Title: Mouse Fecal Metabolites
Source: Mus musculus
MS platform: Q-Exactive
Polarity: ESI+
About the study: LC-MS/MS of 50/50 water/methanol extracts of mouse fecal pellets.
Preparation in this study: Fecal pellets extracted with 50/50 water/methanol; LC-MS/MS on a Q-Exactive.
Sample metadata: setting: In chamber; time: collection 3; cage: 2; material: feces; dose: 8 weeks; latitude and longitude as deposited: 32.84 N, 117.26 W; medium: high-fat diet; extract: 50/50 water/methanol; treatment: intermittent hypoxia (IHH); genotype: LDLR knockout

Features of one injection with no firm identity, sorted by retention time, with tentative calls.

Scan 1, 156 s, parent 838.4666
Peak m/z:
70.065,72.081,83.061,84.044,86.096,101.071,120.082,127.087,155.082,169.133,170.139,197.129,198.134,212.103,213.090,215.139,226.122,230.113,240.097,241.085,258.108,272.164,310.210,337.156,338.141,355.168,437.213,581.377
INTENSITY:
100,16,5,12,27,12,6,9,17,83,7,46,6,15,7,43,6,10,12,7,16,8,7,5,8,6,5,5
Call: Main product ions: 215.139 C10H19N2O3+, 197.129 C10H17N2O2+, 169.133 C9H17N2O+, 155.082 C7H11N2O2+, 86.096 C5H12N+, 70.065 C4H8N+. [M+H]+ of C38H63N9O12; a weak lead is CC(C)CC(NC(=O)C(NC(=O)C1CCCN1C(=O)C(CCC(=O)O)NC(=O)C(N)CCC(N)=O)C(C)C)C(=O)NCC(=O)N1CCCC1C(=O)NC(C(=O)O)C(C)C or something close to it. (p = 0.52).
Possible structures for C38H63N9O12 [M+H]+ (probability): CC(C)CC(NC(=O)C(NC(=O)C1CCCN1C(=O)C(CCC(=O)O)NC(=O)C(N)CCC(N)=O)C(C)C)C(=O)NCC(=O)N1CCCC1C(=O)NC(C(=O)O)C(C)C 34% | something else 66%

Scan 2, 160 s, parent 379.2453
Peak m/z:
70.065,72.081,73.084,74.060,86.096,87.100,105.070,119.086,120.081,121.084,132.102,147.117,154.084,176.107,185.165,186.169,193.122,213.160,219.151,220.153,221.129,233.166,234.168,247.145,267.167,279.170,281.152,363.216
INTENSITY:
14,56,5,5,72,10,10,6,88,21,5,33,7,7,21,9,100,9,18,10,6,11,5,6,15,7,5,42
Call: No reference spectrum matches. No formula scored well. By mass alone: 147.117 C11H15+, 120.081 C8H10N+, 119.086 C9H11+, 105.070 C8H9+, 86.096 C5H12N+, 74.060 C3H8NO+, 72.081 C4H10N+, 70.065 C4H8N+. Commonly read as 120.081 (phenylalanine immonium), 86.096 (leucine or isoleucine immonium), though other structures fit.

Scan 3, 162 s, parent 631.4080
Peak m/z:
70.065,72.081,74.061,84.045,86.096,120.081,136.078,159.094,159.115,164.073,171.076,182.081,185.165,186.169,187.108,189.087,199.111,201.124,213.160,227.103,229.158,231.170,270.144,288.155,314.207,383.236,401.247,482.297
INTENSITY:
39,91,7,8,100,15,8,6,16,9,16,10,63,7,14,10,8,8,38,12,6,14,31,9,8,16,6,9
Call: [M+H]+ of C29H54N6O9; a weak lead is CC(C)CC(N)C(=O)NC(C(=O)NC(C(=O)NC(C(=O)NC(CO)C(=O)NC(CC(C)C)C(=O)O)C(C)C)C(C)O)C(C)C or something close to it. (p = 0.51)

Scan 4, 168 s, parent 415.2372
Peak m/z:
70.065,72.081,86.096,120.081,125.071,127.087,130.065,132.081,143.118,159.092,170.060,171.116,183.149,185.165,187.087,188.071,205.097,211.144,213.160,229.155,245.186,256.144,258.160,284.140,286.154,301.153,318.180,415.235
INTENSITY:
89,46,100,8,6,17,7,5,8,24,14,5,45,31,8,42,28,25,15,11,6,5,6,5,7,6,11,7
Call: Fragments: 183.149 C10H19N2O+, 86.096 C5H12N+, 72.081 C4H10N+, 70.065 C4H8N+. [M+H]+ of C22H30N4O4; a weak lead is CCC(C)C(NC(=O)C1CCCN1)C(=O)NC(Cc1c[nH]c2ccccc12)C(=O)O or something close to it. (p = 0.52).
Possible structures for C22H30N4O4 [M+H]+ (probability): CCC(C)C(NC(=O)C1CCCN1)C(=O)NC(Cc1c[nH]c2ccccc12)C(=O)O 35% | CC(C)CC(NC(=O)C1CCCN1)C(=O)NC(Cc1c[nH]c2ccccc12)C(=O)O 14% | something else 51%

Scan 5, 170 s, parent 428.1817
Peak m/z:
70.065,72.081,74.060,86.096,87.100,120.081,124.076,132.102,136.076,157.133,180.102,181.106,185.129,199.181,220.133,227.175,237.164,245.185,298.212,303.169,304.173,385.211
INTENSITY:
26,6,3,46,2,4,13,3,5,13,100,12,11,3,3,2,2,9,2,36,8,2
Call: Likely formula C22H25N3O6 ([M+H]+, ion C22H26N3O6+). A better scan would help confirm this. (p = 0.74)

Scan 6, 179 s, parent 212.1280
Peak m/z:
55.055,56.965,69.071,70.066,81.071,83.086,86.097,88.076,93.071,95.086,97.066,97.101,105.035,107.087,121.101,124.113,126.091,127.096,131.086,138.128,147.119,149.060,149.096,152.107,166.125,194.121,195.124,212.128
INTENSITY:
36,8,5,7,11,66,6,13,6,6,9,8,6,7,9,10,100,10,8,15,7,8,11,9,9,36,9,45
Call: Assigned ions: 126.091 C7H12NO+, 83.086 C6H11+. Likely formula C11H17NO3 ([M+H]+, ion C11H18NO3+). (p = 0.84)

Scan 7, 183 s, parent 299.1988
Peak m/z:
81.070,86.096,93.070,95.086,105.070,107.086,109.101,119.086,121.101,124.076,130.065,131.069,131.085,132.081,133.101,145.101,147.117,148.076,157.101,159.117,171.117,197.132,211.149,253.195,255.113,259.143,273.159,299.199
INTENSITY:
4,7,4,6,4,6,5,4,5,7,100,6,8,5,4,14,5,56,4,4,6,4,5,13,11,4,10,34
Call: Peaks explained: 253.195 C19H25+, 145.101 C11H13+. Best ion formula, uncertain: C20H27O2+. Much of the strong signal is not assigned to this ion.

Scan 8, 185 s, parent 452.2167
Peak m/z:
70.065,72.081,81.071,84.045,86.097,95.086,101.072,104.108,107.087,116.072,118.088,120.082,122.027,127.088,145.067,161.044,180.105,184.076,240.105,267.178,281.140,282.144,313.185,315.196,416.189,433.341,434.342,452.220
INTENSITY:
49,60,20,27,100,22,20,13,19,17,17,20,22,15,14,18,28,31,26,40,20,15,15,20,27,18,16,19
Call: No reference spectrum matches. No formula scored well. By mass alone: 104.108 C5H14NO+, 101.072 C4H9N2O+, 95.086 C7H11+, 86.097 C5H12N+, 84.045 C4H6NO+, 81.071 C6H9+, 72.081 C4H10N+, 70.065 C4H8N+. Commonly read as 86.097 (leucine or isoleucine immonium), 84.045 (glutamate or glutamine fragment), 70.065 (proline immonium), though other structures fit.

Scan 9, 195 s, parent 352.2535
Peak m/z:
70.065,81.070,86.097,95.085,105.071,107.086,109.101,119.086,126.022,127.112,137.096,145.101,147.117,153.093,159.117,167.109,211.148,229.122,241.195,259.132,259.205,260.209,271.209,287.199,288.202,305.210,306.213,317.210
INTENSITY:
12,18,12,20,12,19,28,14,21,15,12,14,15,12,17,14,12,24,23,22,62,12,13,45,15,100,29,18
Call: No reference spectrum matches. No formula scored well. By mass alone: 159.117 C12H15+, 147.117 C11H15+, 145.101 C11H13+, 119.086 C9H11+, 109.101 C8H13+, 107.086 C8H11+, 95.085 C7H11+, 81.070 C6H9+.

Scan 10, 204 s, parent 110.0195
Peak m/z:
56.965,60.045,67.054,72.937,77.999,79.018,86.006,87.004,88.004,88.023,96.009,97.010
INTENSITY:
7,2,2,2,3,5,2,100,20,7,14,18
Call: Reads as magnesium adduct ion (MgC2H4N3O+). A better scan would help confirm this. (p = 0.88)

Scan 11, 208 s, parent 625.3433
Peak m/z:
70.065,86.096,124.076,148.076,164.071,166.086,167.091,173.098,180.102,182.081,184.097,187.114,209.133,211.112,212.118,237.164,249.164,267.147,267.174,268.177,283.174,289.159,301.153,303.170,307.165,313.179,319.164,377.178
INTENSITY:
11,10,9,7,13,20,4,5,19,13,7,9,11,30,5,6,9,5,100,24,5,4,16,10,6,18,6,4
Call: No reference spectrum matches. No formula scored well. By mass alone: 86.096 C5H12N+, 70.065 C4H8N+.

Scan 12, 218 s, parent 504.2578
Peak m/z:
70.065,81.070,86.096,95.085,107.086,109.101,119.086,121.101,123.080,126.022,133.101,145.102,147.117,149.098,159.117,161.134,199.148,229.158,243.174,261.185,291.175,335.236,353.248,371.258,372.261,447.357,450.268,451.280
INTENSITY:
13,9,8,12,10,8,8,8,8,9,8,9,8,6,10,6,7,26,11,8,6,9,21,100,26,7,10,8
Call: Fragment formulas: 229.158 C16H21O+, 95.085 C7H11+. Composition C24H42NO8S+; not identified further.

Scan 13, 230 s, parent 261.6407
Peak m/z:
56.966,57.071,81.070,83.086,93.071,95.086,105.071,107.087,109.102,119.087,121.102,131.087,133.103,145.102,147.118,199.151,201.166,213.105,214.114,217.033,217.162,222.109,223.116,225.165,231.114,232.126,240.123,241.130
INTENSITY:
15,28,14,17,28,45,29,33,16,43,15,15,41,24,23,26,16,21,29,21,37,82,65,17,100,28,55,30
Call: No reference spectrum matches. No formula scored well. By mass alone: 57.071 C4H9+.

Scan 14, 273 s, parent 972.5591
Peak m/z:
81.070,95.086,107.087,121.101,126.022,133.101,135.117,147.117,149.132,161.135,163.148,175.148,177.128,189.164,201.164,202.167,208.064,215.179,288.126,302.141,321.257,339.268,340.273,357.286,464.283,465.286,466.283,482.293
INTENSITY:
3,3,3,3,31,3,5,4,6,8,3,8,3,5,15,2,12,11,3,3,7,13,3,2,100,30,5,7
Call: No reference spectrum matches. No formula scored well. By mass alone: 149.132 C11H17+, 135.117 C10H15+.

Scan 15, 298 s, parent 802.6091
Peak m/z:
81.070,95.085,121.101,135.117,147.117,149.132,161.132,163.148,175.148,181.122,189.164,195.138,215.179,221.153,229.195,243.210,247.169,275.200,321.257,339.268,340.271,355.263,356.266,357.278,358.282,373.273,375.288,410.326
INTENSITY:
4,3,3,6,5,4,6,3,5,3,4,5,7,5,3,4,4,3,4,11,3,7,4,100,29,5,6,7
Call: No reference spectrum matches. No formula scored well. By mass alone: 161.132 C12H17+, 135.117 C10H15+.

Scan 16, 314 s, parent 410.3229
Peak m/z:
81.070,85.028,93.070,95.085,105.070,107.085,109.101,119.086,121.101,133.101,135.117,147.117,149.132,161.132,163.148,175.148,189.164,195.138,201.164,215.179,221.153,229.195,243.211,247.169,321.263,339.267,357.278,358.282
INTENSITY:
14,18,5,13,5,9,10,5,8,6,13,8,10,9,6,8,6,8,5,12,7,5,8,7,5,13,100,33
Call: Fragment formulas: 357.278 C24H37O2+, 339.267 C24H35O+, 135.117 C10H15+, 95.085 C7H11+, 85.028 C4H5O2+, 81.070 C6H9+. [M+NH4]+ of C24H40O4; probably Deoxycholic acid, CC(CCC(=O)O)C1CCC2C3CCC4CC(O)CCC4(C)C3CC(O)C12C or a near isomer. (p = 0.84).
Possible structures for C24H40O4 [M+NH4]+ (probability): Deoxycholic acid, CC(CCC(=O)O)C1CCC2C3CCC4CC(O)CCC4(C)C3CC(O)C12C 41% | Hyodeoxycholic acid, CC(CCC(=O)O)C1CCC2C3CC(O)C4CC(O)CCC4(C)C3CCC12C 8% | ChenoDeoxyCholic acid, CC(CCC(=O)O)C1CCC2C3C(O)CC4CC(O)CCC4(C)C3CCC12C 8% | CC(CCC(=O)O)C1CCC2C3CCC4CC(O)CCC4(C)C3C(O)CC12C 4% | 11beta,12beta-Dihydroxy-5beta-cholan-24-oic Acid, CC(CCC(=O)O)C1CCC2C3CCC4CCCCC4(C)C3C(O)C(O)C12C 4% | something else 35%

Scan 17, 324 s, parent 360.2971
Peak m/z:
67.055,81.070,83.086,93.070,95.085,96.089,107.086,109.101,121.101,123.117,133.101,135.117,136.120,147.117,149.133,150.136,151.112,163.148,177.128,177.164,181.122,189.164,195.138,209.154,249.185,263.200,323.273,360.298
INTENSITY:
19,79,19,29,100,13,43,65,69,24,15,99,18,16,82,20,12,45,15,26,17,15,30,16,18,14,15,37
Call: [M+H-H2O]+ of C24H40O3; best candidate, uncertain: Lithocholic acid, CC(CCC(=O)O)C1CCC2C3CCC4CC(O)CCC4(C)C3CCC12C. Class: Steroids and steroid derivatives. What was isolated is the M+1 isotope of that ion. (p = 0.54)

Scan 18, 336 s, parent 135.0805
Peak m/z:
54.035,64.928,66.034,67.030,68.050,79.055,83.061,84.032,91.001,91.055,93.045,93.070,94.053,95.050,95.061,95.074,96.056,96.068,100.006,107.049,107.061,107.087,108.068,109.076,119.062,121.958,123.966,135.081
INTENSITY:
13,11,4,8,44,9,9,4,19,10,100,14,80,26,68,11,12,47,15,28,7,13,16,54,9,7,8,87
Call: Composition C9H11O+; not identified further. A better scan would help confirm this. Much of the strong signal is not assigned to this ion.

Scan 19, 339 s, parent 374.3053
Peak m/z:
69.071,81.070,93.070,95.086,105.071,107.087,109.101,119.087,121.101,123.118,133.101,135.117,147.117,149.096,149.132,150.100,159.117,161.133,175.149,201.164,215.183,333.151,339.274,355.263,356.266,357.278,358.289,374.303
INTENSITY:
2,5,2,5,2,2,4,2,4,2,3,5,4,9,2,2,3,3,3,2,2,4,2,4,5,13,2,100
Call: Best ion formula, uncertain: C24H40NO2+. A better scan would help confirm this. (p = 0.68)

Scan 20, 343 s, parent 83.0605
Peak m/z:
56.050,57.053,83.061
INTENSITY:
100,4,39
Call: Likely formula C4H6N2 ([M+H]+, ion C4H7N2+). (p = 0.95).
Possible structures for C4H6N2 [M+H]+ (probability): Fomepizole, Cc1cn[nH]c1 39% | 4-methylimidazole, Cc1cnc[nH]1 9% | something else 52%
